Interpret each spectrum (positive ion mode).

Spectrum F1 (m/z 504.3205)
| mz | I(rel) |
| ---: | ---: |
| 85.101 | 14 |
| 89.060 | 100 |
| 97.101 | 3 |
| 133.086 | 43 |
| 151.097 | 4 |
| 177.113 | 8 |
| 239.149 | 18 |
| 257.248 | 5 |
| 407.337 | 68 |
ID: Likely C12-alkyl-5-ethoxy-sulfate, CCCCCCCCCCCCOCCOCCOCCOCCOCCOS(=O)(=O)O or a close isomer (C22H46O9S, [M+NH4]+). Class: Organic sulfuric acids and derivatives. (p = 0.74). Retention time: 725 s.
Peak formulas, by exact mass: 85.101 C6H13+ | 89.060 C4H9O2+ | 133.086 C6H13O3+ | 177.113 C8H17O4+ | 239.149 C10H23O6+ | 257.248 C16H33O2+ | 407.337 C22H47O6+ loss of H3NO3S
Ranked candidates for C22H46O9S [M+NH4]+: C12-alkyl-5-ethoxy-sulfate, CCCCCCCCCCCCOCCOCCOCCOCCOCCOS(=O)(=O)O (74%) | other (26%)

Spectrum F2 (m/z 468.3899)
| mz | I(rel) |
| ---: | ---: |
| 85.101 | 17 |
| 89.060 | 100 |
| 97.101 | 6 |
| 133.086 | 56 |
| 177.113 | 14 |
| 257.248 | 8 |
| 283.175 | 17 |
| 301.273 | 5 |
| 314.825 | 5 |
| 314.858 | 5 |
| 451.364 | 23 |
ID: Ion C24H54NO7+, likely [M+NH4]+ of C24H50O7; structure open. (p = 0.81). Retention time: 726 s.
Peak formulas, by exact mass: 85.101 C6H13+ | 97.101 C7H13+ | 257.248 C16H33O2+ | 283.175 C12H27O7+ | 451.364 C24H51O7+ loss of NH3
Ranked candidates for C24H50O7 [M+NH4]+: Hexaethylene glycol monododecyl ether, CCCCCCCCCCCCOCCOCCOCCOCCOCCOCCO (20%) | CCCCCCCCCCC(C)OCCOCCOCCOCCOCCOCCO (in silico) (5%) | other (75%)

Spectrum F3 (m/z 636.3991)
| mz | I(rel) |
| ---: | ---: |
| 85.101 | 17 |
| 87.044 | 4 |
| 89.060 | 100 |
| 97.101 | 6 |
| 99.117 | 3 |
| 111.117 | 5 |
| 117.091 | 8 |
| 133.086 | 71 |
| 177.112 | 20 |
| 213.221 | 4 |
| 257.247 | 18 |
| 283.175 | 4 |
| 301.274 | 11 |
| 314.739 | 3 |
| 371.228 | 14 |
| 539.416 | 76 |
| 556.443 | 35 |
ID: [M+NH4]+ of C28H58O12S; a weak lead is CCCCCCCCCCCCOCCOCCOCCOCCOCCOCCOCCOCCOS(=O)(=O)O or something close to it. (p = 0.52). Retention time: 730 s.
Peak formulas, by exact mass: 85.101 C6H13+ | 89.060 C4H9O2+ | 97.101 C7H13+ | 111.117 C8H15+ | 117.091 C6H13O2+ | 133.086 C6H13O3+ | 177.112 C8H17O4+ | 257.247 C16H33O2+ | 301.274 C18H37O3+ | 371.228 C16H35O9+ | 539.416 C28H59O9+ loss of H3NO3S
Ranked candidates for C28H58O12S [M+NH4]+: CCCCCCCCCCCCOCCOCCOCCOCCOCCOCCOCCOCCOS(=O)(=O)O (42%) | other (58%)

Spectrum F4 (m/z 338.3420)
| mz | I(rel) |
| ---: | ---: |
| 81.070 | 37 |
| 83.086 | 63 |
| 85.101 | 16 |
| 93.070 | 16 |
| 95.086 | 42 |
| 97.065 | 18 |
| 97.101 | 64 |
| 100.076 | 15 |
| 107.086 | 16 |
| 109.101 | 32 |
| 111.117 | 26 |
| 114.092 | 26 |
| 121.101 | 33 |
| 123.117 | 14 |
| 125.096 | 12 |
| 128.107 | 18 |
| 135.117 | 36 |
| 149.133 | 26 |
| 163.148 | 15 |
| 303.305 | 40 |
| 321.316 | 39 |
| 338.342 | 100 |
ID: Ion C22H44NO+, likely [M+H]+ of C22H43NO; structure open. Class: Fatty Acyls. (p = 0.98). Retention time: 734 s.
Peak formulas, by exact mass: 81.070 C6H9+ | 83.086 C6H11+ | 85.101 C6H13+ | 93.070 C7H9+ | 95.086 C7H11+ | 97.065 C6H9O+ | 97.101 C7H13+ | 100.076 C5H10NO+ | 107.086 C8H11+ | 109.101 C8H13+ | 111.117 C8H15+ | 114.092 C6H12NO+ | 121.101 C9H13+ | 123.117 C9H15+ | 125.096 C8H13O+ | 128.107 C7H14NO+ | 135.117 C10H15+ | 149.133 C11H17+ | 163.148 C12H19+ | 303.305 C22H39+ loss of H2O + NH3 | 321.316 C22H41O+ loss of NH3 | 338.342 C22H44NO+ precursor

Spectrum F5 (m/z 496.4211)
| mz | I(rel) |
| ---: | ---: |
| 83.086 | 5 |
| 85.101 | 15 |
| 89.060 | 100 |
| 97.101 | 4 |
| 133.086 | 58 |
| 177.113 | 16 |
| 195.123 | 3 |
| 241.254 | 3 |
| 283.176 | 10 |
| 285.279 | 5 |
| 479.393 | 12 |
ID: [M+NH4]+ of C26H54O7; a weak lead is 3,6,9,12,15,18-Hexaoxadotriacontan-1-ol, CCCCCCCCCCCCCCOCCOCCOCCOCCOCCOCCO or something close to it. Class: Organooxygen compounds. (p = 0.57). Retention time: 778 s.
Peak formulas, by exact mass: 83.086 C6H11+ | 85.101 C6H13+ | 97.101 C7H13+ | 283.176 C12H27O7+
Ranked candidates for C26H54O7 [M+NH4]+: 3,6,9,12,15,18-Hexaoxadotriacontan-1-ol, CCCCCCCCCCCCCCOCCOCCOCCOCCOCCOCCO (57%) | other (43%)

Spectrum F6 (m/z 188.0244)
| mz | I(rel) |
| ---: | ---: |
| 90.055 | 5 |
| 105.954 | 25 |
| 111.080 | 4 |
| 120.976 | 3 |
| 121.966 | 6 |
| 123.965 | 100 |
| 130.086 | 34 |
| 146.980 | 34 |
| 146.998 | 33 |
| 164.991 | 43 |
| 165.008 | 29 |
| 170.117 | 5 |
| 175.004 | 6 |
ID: Probably not a sample metabolite as such: iron adduct ion, FeC5H12N2O2+. This scan alone may not settle the call. (p = 0.79). Retention time: 779 s.

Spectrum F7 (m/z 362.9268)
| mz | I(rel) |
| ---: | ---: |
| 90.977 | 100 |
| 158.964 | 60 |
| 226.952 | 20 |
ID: Likely inorganic or metal-containing ion. (p = 0.80). Retention time: 780 s.

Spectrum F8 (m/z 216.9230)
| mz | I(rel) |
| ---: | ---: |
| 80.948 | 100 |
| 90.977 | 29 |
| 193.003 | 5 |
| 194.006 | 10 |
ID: Likely inorganic or metal-containing ion. (p = 0.80). Retention time: 780 s.

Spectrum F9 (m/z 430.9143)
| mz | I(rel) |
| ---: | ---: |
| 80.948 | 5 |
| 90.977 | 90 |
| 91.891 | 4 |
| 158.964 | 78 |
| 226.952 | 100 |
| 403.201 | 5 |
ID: Probably not a sample metabolite as such: salt cluster ion, C6H6O12Na7+. (p = 0.84). Retention time: 780 s.

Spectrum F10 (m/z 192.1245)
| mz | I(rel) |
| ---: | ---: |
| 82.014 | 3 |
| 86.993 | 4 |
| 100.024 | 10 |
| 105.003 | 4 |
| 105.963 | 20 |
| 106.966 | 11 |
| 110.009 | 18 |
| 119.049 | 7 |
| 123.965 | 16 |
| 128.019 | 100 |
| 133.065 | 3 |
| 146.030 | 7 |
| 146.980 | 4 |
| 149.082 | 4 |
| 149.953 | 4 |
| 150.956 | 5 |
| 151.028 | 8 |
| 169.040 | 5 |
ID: Best ion formula, uncertain: C9H14N5+. This spectrum alone may not be enough to confirm it. Some main peaks are unassigned, so the spectrum may be mixed. Retention time: 781 s.

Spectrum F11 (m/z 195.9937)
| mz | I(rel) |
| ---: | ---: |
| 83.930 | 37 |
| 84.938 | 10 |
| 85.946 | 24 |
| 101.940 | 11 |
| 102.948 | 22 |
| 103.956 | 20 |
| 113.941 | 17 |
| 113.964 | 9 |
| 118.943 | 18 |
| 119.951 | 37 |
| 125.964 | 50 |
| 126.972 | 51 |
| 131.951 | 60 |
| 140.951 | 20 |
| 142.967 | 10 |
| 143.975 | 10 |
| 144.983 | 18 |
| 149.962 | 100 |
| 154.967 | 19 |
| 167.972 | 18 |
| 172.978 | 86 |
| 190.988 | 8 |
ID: Likely inorganic or metal-containing ion. (p = 0.80). Retention time: 783 s.

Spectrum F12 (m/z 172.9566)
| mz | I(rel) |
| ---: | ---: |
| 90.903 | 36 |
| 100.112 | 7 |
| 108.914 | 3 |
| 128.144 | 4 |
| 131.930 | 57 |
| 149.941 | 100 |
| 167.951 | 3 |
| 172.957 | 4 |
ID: Likely inorganic or metal-containing ion. (p = 0.80). Retention time: 784 s.

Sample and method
Source given for the study: Ocean Environmental Samples
Instrument: Q Exactive
This injection: method: Q Exactive LC-MS
Study: 220420 PlumesBlooms EnvMetabOrbi
Keywords: Ocean
